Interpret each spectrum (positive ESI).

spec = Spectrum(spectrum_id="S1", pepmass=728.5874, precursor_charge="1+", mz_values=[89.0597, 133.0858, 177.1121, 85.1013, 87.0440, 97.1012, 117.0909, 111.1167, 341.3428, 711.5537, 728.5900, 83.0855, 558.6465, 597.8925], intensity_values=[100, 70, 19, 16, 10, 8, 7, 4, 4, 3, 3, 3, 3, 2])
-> [M+NH4]+ of C38H78O11; a weak lead is CCCCCCCCCCCCCCCCCCOCCOCCOCCOCCOCCOCCOCCOCCOCCOCCO or something close to it. Likely class: Organooxygen compounds. It comes off at 7.4 min.
Possible structures for C38H78O11 [M+NH4]+ (probability): CCCCCCCCCCCCCCCCCCOCCOCCOCCOCCOCCOCCOCCOCCOCCOCCO: 52%; something else: 48%
Assigned peaks: 85.1013: C6H13+; 87.0440: C4H7O2+; 97.1012: C7H13+; 111.1167: C8H15+; 117.0909: C6H13O2+; 728.5900: precursor

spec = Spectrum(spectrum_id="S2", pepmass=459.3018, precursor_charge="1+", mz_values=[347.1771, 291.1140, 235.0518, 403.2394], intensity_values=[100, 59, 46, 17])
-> C28H44O3P+; most likely C28H43O3P as [M+H]+. No structure assigned. Likely class: Benzene and substituted derivatives. It comes off at 7.4 min.
Possible structures for C28H43O3P [M+H]+ (probability): bis(2,4-ditert-butylphenyl) hydrogen phosphite, CC(C)(C)c1ccc(OP(O)Oc2ccc(C(C)(C)C)cc2C(C)(C)C)c(C(C)(C)C)c1: 49%; bis(3,5-ditert-butylphenyl) hydrogen phosphite, CC(C)(C)c1cc(OP(O)Oc2cc(C(C)(C)C)cc(C(C)(C)C)c2)cc(C(C)(C)C)c1: 3%; bis(3,4-ditert-butylphenyl) hydrogen phosphite, CC(C)(C)c1ccc(OP(O)Oc2ccc(C(C)(C)C)c(C(C)(C)C)c2)cc1C(C)(C)C: 3%; something else: 45%
Assigned peaks: 235.0518: C12H12O3P+; 291.1140: C16H20O3P+; 347.1771: C20H28O3P+; 403.2394: C24H36O3P+ loss of C4H8

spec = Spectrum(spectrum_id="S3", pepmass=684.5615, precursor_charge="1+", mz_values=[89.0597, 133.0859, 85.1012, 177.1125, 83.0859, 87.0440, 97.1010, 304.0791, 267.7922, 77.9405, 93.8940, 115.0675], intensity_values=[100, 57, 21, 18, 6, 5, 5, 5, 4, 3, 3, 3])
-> [M+NH4]+ of C36H74O10; probably CCCCCCCCCCCCCCCCCCOCCOCCOCCOCCOCCOCCOCCOCCOCCO or a near isomer. Likely class: Organooxygen compounds. It comes off at 7.4 min.
Possible structures for C36H74O10 [M+NH4]+ (probability): CCCCCCCCCCCCCCCCCCOCCOCCOCCOCCOCCOCCOCCOCCOCCO: 72%; something else: 28%
Assigned peaks: 83.0859: C6H11+; 85.1012: C6H13+; 87.0440: C4H7O2+; 97.1010: C7H13+

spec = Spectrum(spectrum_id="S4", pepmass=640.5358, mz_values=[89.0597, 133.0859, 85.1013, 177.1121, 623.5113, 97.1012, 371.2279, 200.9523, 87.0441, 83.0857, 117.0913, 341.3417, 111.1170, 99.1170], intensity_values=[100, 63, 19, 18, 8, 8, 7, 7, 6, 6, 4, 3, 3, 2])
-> [M+NH4]+ of C34H70O9; a weak lead is CCCCCCCCCCCCCCCCCCOCCOCCOCCOCCOCCOCCOCCOCCO or something close to it. Likely class: Organooxygen compounds. It comes off at 7.4 min.
Possible structures for C34H70O9 [M+NH4]+ (probability): CCCCCCCCCCCCCCCCCCOCCOCCOCCOCCOCCOCCOCCOCCO: 63%; something else: 37%
Assigned peaks: 83.0857: C6H11+; 85.1013: C6H13+; 87.0441: C4H7O2+; 97.1012: C7H13+; 371.2279: C16H35O9+; 623.5113: C34H71O9+ loss of NH3

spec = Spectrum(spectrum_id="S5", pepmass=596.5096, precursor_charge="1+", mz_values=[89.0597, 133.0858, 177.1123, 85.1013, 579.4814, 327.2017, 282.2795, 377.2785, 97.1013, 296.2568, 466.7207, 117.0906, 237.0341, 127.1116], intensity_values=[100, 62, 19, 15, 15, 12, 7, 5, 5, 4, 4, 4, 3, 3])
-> [M+NH4]+ of C32H66O8; a weak lead is CCCCCCCCCCCCCCCCCCOCCOCCOCCOCCOCCOCCOCCO or something close to it. Likely class: Organooxygen compounds. It comes off at 7.4 min.
Possible structures for C32H66O8 [M+NH4]+ (probability): CCCCCCCCCCCCCCCCCCOCCOCCOCCOCCOCCOCCOCCO: 63%; something else: 37%
Assigned peaks: 85.1013: C6H13+; 97.1013: C7H13+; 282.2795: C18H36NO+; 327.2017: C14H31O8+; 579.4814: C32H67O8+ loss of NH3

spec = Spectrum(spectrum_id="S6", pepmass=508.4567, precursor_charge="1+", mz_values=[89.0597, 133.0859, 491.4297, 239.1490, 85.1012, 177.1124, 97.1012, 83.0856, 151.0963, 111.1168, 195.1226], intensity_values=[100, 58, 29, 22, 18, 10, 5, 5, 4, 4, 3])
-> [M+NH4]+ of C28H58O6; a weak lead is 2-[2-[2-[2-(2-octadecoxyethoxy)ethoxy]ethoxy]ethoxy]ethanol, CCCCCCCCCCCCCCCCCCOCCOCCOCCOCCOCCO or something close to it. Likely class: Organooxygen compounds. It comes off at 7.5 min.
Possible structures for C28H58O6 [M+NH4]+ (probability): 2-[2-[2-[2-(2-octadecoxyethoxy)ethoxy]ethoxy]ethoxy]ethanol, CCCCCCCCCCCCCCCCCCOCCOCCOCCOCCOCCO: 60%; something else: 40%
Assigned peaks: 83.0856: C6H11+; 85.1012: C6H13+; 97.1012: C7H13+; 151.0963: C6H15O4+; 239.1490: C10H23O6+; 491.4297: C28H59O6+ loss of NH3

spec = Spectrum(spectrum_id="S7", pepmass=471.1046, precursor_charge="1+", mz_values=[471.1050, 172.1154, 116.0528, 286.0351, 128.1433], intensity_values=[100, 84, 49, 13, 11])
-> Likely aluminium adduct ion: AlC17H25O12Na+. It comes off at 7.5 min.

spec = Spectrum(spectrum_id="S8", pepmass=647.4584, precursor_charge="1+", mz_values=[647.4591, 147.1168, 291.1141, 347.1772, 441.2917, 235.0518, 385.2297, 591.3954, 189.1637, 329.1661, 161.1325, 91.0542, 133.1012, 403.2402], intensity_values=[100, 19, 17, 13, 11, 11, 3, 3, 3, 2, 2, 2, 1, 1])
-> Tentatively Irgafos 168, CC(C)(C)c1ccc(OP(Oc2ccc(C(C)(C)C)cc2C(C)(C)C)Oc2ccc(C(C)(C)C)cc2C(C)(C)C)c(C(C)(C)C)c1 (C42H63O3P, [M+H]+). Likely class: Benzene and substituted derivatives. It comes off at 7.6 min.
Possible structures for C42H63O3P [M+H]+ (probability): Irgafos 168, CC(C)(C)c1ccc(OP(Oc2ccc(C(C)(C)C)cc2C(C)(C)C)Oc2ccc(C(C)(C)C)cc2C(C)(C)C)c(C(C)(C)C)c1: 62%; tris(3,5-ditert-butylphenyl) phosphite, CC(C)(C)c1cc(OP(Oc2cc(C(C)(C)C)cc(C(C)(C)C)c2)Oc2cc(C(C)(C)C)cc(C(C)(C)C)c2)cc(C(C)(C)C)c1: 4%; something else: 34%
Assigned peaks: 91.0542: C7H7+; 133.1012: C10H13+; 147.1168: C11H15+; 161.1325: C12H17+; 189.1637: C14H21+; 235.0518: C12H12O3P+; 291.1141: C16H20O3P+; 347.1772: C20H28O3P+; 403.2402: C24H36O3P+; 591.3954: C38H56O3P+ loss of C4H8; 647.4591: precursor

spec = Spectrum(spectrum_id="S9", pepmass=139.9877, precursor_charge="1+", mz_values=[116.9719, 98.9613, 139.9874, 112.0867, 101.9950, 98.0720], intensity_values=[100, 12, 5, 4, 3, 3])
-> Reads as inorganic or metal-containing ion. A better scan would help confirm this. It comes off at 7.6 min.

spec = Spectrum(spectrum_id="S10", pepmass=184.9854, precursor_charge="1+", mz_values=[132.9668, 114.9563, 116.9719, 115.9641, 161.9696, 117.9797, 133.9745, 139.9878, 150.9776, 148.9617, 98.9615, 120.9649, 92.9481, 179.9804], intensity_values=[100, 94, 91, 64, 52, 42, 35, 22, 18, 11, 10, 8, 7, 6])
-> Reads as inorganic or metal-containing ion. It comes off at 7.7 min.

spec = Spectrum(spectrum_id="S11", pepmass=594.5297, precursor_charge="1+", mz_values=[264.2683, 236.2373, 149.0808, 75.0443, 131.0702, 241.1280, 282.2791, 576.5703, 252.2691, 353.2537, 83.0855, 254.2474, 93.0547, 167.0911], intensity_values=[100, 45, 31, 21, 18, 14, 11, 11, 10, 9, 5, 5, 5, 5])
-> Fragments with one fitting formula: 131.0702 C6H11O3+, 83.0855 C6H11+, 75.0443 C3H7O2+. No confident formula. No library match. It comes off at 7.9 min.

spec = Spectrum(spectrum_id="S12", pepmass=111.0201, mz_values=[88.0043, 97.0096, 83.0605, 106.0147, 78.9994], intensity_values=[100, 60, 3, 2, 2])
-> Tentative composition C2H8O3P+. A better scan would help confirm this. Much of the strong signal is not assigned to this ion. It comes off at 7.9 min.

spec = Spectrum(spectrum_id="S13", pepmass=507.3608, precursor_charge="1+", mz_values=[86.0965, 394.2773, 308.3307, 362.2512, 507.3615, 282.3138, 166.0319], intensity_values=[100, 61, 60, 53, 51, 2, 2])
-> Candidate ion formulas, none certain: C29H51N2O3S+ (score 0.54, explains 85%). If right, neutral C29H50N2O3S, [M+H]+. Assuming C29H51N2O3S+: fragments: 394.2773 C23H40NO2S+, 362.2512 C22H36NOS+, 308.3307 C21H42N+, 86.0965 C5H12N+. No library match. It comes off at 8.0 min.

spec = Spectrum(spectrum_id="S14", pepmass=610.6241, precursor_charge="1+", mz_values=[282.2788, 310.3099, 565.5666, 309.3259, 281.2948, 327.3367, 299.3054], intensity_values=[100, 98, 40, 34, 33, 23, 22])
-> Mass differences fit C2H7N to 565.5666. Candidate ion formulas, none certain: C38H80N3O2+ (score 0.84, explains 100%). If right, neutral C38H79N3O2, [M+H]+. Assuming C38H80N3O2+: fragments: 565.5666 C36H73N2O2+, 327.3367 C20H43N2O+, 310.3099 C20H40NO+, 309.3259 C20H41N2+, 299.3054 C18H39N2O+, 282.2788 C18H36NO+, 281.2948 C18H37N2+. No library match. It comes off at 8.0 min.

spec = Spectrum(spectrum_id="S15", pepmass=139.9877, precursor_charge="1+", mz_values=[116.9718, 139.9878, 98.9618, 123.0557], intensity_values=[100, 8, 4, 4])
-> Reads as inorganic or metal-containing ion. A better scan would help confirm this. It comes off at 8.0 min.

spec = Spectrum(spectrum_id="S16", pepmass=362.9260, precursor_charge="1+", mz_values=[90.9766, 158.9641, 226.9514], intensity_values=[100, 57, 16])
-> Likely salt cluster ion: C5H5O10Na6+. It comes off at 8.0 min.

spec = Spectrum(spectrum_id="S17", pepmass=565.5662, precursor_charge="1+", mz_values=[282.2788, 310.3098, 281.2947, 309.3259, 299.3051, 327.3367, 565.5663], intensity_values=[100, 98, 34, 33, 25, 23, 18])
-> [M+H]+ of C36H72N2O2; probably N-[2-(hexadecanoylamino)ethyl]octadecanamide, CCCCCCCCCCCCCCCCCC(=O)NCCNC(=O)CCCCCCCCCCCCCCC or a near isomer. Likely class: Fatty Acyls. It comes off at 8.0 min.
Possible structures for C36H72N2O2 [M+H]+ (probability): N-[2-(hexadecanoylamino)ethyl]octadecanamide, CCCCCCCCCCCCCCCCCC(=O)NCCNC(=O)CCCCCCCCCCCCCCC: 73%; something else: 27%
Assigned peaks: 281.2947: C18H37N2+; 282.2788: C18H36NO+; 299.3051: C18H39N2O+; 309.3259: C20H41N2+; 310.3098: C20H40NO+; 327.3367: C20H43N2O+; 565.5663: precursor

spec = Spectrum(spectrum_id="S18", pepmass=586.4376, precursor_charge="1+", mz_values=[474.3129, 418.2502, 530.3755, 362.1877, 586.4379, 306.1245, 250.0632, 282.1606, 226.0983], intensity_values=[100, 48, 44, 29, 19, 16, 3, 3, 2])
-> C36H61NO3P+; most likely C36H60NO3P as [M+H]+. No structure assigned. Likely class: Benzene and substituted derivatives. It comes off at 8.2 min.
Possible structures for C36H60NO3P [M+H]+ (probability): CCCCN(CCCC)P(=O)(Oc1ccc(C(C)(C)C)cc1C(C)(C)C)Oc1ccc(C(C)(C)C)cc1C(C)(C)C (in silico): 11%; CC(C)(C)c1cc(C(C)(C)C)c(OP(N)(=O)Oc2c(C(C)(C)C)cc(C(C)(C)C)cc2C(C)(C)C)c(C(C)(C)C)c1 (in silico): 3%; something else: 86%
Assigned peaks: 306.1245: C16H21NO3P+; 362.1877: C20H29NO3P+; 418.2502: C24H37NO3P+; 474.3129: C28H45NO3P+; 530.3755: C32H53NO3P+ loss of C4H8; 586.4379: precursor

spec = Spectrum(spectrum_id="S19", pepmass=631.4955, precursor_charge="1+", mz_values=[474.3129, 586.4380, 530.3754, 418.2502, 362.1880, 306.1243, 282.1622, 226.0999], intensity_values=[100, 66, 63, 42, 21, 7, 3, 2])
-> Mass differences fit C2H7N to 586.4380. Candidate ion formulas, none certain: C38H68N2O3P+ (score 0.09, explains 97%). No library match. It comes off at 8.2 min.

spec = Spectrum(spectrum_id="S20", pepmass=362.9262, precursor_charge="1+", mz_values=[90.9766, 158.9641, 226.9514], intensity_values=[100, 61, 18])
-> Likely salt cluster ion: C5H5O10Na6+. It comes off at 8.3 min.

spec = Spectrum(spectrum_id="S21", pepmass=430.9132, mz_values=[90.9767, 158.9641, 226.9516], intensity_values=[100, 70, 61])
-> Likely salt cluster ion: C6H6O12Na7+. It comes off at 8.3 min.

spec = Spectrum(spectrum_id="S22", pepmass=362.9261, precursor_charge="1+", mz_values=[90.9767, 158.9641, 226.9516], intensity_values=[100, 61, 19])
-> Reads as inorganic or metal-containing ion. It comes off at 8.4 min.

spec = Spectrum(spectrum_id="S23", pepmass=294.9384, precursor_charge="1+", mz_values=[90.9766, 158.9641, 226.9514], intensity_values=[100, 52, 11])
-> Reads as inorganic or metal-containing ion. It comes off at 8.4 min.

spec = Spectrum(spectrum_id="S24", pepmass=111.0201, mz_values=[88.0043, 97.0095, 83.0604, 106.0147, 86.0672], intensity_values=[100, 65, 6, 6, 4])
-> Tentative composition C2H8O3P+. A better scan would help confirm this. It comes off at 8.4 min.

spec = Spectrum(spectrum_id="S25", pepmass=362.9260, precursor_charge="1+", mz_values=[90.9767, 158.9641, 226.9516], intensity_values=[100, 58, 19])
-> Reads as inorganic or metal-containing ion. It comes off at 8.6 min.

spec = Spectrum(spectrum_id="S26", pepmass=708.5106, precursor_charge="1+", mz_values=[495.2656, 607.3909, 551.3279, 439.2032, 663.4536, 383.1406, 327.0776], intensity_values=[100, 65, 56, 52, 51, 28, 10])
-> Tentative composition C45H71ClNO3+. A better scan would help confirm this. It comes off at 8.6 min.
Assigned peaks: 327.0776: C19H16ClO3+; 383.1406: C23H24ClO3+; 439.2032: C27H32ClO3+; 495.2656: C31H40ClO3+; 551.3279: C35H48ClO3+; 607.3909: C39H56ClO3+; 663.4536: C43H64ClO3+ loss of C2H7N

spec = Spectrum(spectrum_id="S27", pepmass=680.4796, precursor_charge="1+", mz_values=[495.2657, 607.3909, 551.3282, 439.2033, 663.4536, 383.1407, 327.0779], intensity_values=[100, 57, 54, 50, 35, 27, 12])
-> Likely Tris(2,4-di-tert-butylphenyl)phosphate, CC(C)(C)c1ccc(OP(=O)(Oc2ccc(C(C)(C)C)cc2C(C)(C)C)Oc2ccc(C(C)(C)C)cc2C(C)(C)C)c(C(C)(C)C)c1 (C42H63O4P, [M+NH4]+). Likely class: Organic phosphoric acids and derivatives. It comes off at 8.6 min.
Possible structures for C42H63O4P [M+NH4]+ (probability): Tris(2,4-di-tert-butylphenyl)phosphate, CC(C)(C)c1ccc(OP(=O)(Oc2ccc(C(C)(C)C)cc2C(C)(C)C)Oc2ccc(C(C)(C)C)cc2C(C)(C)C)c(C(C)(C)C)c1: 84%; something else: 16%
Assigned peaks: 327.0779: C18H16O4P+; 383.1407: C22H24O4P+; 439.2033: C26H32O4P+; 495.2657: C30H40O4P+; 551.3282: C34H48O4P+; 607.3909: C38H56O4P+ loss of C4H11N; 663.4536: C42H64O4P+ loss of NH3

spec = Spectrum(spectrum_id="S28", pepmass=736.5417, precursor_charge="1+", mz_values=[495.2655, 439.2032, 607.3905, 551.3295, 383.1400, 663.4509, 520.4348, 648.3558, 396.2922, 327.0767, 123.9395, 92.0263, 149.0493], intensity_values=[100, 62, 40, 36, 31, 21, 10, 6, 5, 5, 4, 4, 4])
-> Candidate ion formulas, none certain: C46H75NO4P+ (score 0.11, explains 89%). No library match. It comes off at 8.6 min.

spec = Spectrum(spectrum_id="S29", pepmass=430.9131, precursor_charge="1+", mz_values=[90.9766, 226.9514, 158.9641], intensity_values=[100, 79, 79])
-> Likely salt cluster ion: C6H6O12Na7+. It comes off at 8.7 min.

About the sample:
Organism: Homo sapiens
Mass spectrometer: Q Exactive
Method: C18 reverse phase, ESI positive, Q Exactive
Extract: methanol-water (1:1)
Material: tooth powder
Clinical group: no disease reported
Study: phase2 1000 teeth
